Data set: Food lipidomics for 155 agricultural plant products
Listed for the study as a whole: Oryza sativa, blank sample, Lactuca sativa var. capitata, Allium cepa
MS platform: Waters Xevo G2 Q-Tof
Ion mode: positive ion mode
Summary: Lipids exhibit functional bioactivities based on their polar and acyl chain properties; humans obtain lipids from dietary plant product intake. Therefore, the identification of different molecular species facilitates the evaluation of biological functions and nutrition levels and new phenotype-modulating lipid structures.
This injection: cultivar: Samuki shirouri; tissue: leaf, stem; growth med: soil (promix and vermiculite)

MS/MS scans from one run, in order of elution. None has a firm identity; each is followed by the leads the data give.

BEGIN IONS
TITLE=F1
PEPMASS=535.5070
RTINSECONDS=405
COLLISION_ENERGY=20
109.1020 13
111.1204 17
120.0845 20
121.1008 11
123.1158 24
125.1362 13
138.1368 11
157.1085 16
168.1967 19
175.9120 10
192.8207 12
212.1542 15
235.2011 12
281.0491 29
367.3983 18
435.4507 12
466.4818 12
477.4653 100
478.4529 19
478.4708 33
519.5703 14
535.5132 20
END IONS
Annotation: By mass alone: 109.1020 C8H13+. Candidate ion formulas, none certain: C35H67O3+, score 0.34. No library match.

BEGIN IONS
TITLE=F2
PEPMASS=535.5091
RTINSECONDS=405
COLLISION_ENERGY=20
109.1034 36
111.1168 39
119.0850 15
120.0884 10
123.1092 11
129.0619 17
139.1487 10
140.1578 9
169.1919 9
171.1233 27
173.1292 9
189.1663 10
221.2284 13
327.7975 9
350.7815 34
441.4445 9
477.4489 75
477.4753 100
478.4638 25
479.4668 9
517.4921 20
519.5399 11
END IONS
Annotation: By mass alone: 139.1487 C10H19+, 111.1168 C8H15+. No formula scored well. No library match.

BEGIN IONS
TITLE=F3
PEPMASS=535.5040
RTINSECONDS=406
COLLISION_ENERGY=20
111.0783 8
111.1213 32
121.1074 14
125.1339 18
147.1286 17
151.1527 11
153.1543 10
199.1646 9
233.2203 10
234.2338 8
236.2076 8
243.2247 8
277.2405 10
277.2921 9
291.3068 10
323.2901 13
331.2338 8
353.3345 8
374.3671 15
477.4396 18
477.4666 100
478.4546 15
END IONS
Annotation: By mass alone: 125.1339 C9H17+. No formula scored well. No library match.

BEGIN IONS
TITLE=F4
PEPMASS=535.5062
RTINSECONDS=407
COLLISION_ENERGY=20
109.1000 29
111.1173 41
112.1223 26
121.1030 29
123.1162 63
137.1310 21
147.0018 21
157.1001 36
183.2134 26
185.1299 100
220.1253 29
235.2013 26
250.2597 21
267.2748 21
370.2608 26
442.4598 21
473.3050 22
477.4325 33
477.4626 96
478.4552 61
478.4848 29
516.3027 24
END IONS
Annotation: By mass alone: 111.1173 C8H15+. No formula scored well. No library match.

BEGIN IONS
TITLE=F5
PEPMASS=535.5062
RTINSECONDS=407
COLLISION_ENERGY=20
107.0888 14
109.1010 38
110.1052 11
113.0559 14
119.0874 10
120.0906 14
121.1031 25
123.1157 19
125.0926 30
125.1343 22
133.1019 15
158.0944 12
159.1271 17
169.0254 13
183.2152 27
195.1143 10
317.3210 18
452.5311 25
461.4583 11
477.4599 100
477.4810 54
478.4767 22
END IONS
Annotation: By mass alone: 125.1343 C9H17+. No formula scored well. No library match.

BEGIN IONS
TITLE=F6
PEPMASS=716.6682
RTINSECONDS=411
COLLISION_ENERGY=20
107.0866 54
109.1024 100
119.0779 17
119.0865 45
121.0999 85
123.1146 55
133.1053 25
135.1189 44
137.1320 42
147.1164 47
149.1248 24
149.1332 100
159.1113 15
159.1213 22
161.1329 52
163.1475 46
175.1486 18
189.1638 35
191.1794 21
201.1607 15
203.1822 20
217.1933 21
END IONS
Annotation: Likely formula C50H82O ([M+NH4]+, ion C50H86NO+). Estimated probability 0.77.

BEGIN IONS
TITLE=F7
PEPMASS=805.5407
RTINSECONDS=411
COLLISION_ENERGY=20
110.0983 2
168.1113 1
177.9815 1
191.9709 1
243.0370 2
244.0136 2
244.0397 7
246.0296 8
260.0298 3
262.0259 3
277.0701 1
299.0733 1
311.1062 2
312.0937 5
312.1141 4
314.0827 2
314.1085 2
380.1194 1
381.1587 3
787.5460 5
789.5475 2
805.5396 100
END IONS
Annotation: No formula scored well. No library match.

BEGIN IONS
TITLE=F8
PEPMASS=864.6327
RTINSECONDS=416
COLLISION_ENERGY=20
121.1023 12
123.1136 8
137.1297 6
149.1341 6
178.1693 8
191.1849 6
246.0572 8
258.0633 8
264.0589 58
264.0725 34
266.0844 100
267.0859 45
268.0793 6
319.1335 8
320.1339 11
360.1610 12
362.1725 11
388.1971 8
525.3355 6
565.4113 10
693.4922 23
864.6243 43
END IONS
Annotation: By mass alone: 149.1341 C11H17+. No formula scored well. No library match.

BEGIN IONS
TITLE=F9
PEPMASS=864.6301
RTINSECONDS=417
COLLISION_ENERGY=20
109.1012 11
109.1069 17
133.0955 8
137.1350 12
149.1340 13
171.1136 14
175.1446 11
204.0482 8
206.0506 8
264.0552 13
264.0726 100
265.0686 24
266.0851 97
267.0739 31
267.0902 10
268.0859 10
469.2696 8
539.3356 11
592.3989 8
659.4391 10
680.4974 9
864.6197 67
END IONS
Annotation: By mass alone: 149.1340 C11H17+, 133.0955 C5H13N2O2+. No formula scored well. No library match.

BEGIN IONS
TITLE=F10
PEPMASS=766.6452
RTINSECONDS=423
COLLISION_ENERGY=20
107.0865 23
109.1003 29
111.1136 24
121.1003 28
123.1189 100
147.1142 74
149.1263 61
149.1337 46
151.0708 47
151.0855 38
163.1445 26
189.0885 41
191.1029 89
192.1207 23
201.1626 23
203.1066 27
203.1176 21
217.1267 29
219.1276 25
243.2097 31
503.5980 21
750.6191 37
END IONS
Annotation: By mass alone: 149.1337 C11H17+, 107.0865 C8H11+. No formula scored well. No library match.

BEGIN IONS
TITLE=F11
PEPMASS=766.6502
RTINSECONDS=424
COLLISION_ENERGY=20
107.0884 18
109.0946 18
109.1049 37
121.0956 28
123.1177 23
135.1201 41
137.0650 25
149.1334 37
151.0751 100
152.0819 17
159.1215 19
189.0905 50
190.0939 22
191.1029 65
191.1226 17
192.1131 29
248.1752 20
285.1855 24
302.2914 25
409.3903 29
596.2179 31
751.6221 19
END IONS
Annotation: By mass alone: 149.1334 C11H17+, 123.1177 C9H15+. No formula scored well. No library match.

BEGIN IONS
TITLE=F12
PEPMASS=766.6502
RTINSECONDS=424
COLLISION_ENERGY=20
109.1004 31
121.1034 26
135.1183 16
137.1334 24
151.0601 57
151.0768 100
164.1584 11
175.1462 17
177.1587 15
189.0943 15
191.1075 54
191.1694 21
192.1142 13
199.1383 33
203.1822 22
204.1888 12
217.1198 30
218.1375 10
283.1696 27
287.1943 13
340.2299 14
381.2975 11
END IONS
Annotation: By mass alone: 137.1334 C10H17+, 135.1183 C10H15+. No formula scored well. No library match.

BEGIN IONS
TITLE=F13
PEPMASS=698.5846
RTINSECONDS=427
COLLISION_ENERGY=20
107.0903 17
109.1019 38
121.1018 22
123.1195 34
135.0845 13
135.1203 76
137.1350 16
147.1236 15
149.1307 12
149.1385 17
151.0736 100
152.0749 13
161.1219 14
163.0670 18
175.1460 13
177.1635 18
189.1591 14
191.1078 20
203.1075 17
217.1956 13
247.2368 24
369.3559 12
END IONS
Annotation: By mass alone: 149.1385 C5H17N4O+, 147.1236 C5H15N4O+, 109.1019 C8H13+. No formula scored well. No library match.

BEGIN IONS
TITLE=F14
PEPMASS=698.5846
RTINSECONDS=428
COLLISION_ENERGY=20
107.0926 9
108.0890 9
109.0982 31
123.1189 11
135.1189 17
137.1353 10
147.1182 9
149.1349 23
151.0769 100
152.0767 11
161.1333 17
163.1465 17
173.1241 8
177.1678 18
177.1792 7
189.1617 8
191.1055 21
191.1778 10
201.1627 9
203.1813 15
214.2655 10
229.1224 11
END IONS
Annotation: No formula scored well. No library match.

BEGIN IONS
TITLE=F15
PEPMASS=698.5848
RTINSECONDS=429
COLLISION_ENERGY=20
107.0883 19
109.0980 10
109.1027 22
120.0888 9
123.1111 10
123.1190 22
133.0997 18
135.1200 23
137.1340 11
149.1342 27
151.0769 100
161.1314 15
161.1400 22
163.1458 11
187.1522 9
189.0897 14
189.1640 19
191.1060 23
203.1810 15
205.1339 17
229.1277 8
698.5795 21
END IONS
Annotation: By mass alone: 161.1400 C6H17N4O+, 149.1342 C11H17+, 137.1340 C10H17+, 109.1027 C8H13+. No formula scored well. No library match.

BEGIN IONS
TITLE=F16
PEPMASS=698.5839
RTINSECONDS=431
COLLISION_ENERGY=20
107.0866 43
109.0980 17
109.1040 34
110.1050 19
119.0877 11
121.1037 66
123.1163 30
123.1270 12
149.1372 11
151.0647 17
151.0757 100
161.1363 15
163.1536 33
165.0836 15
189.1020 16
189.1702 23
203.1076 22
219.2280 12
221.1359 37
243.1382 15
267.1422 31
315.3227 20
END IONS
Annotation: By mass alone: 163.1536 C6H19N4O+, 107.0866 C8H11+. No formula scored well. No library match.

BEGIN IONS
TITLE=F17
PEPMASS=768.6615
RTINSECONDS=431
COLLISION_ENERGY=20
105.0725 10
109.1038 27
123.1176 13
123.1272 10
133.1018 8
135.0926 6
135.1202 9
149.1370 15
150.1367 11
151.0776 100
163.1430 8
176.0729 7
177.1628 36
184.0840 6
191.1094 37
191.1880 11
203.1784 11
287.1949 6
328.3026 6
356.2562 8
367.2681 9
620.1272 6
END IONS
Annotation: Best ion formula, uncertain: C53H86NO2+. This scan alone may not settle the call. Some main peaks are unassigned, so the spectrum may be mixed.

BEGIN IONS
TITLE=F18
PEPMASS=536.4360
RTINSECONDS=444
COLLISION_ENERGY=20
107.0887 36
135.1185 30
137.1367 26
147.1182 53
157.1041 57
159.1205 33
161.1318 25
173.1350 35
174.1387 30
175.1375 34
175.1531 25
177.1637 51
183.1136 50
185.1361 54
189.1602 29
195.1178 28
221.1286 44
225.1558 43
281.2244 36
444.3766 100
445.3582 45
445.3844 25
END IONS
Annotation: By mass alone: 135.1185 C10H15+. No formula scored well. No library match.

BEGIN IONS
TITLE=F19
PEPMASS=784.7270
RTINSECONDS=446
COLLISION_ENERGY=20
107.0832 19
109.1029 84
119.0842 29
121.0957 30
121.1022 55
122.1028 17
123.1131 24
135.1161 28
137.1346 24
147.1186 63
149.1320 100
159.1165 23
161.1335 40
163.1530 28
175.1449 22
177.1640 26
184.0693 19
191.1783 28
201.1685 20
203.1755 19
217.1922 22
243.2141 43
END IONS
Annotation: By mass alone: 109.1029 C8H13+. No formula scored well. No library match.

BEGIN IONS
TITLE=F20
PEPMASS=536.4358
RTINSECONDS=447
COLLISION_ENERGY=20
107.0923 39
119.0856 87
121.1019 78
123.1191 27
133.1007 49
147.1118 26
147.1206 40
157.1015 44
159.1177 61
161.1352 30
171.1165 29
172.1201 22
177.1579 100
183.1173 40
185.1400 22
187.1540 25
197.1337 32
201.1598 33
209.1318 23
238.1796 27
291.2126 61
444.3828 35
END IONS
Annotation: No formula scored well. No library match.

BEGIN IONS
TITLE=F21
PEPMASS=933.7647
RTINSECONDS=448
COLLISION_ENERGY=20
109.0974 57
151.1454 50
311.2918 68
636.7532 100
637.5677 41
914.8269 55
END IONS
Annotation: Composition C59H101N2O6+; not identified further. Another ion of the same compound would help confirm this.

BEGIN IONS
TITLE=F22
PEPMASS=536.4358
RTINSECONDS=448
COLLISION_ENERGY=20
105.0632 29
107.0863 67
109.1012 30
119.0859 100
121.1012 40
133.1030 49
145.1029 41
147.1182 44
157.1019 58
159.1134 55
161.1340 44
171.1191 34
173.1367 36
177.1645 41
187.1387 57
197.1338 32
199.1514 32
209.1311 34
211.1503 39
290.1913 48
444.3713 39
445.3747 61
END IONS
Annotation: Precursor loses C3H9NO2 to 445.3747. By mass alone: 119.0859 C9H11+, 107.0863 C8H11+. No formula scored well. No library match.
